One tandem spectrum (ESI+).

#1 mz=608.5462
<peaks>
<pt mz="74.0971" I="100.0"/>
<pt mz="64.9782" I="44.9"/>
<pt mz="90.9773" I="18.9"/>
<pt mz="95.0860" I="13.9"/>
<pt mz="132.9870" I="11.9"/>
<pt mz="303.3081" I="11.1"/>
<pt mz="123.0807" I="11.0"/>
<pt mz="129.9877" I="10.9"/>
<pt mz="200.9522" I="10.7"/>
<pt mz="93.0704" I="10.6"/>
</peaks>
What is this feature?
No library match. Formula: undetermined. Low-mass fragments fit 123.0807 C8H11O+, 95.0860 C7H11+, 93.0704 C7H9+, 74.0971 C4H12N+. Retention 717 s.

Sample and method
Mass spectrometer: Q Exactive HF
Preparation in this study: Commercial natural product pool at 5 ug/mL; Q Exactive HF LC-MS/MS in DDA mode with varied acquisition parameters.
Method: DDA, isolation window setting 3
Material: commercial natural products pool
Dose: 5 ug/mL
Study: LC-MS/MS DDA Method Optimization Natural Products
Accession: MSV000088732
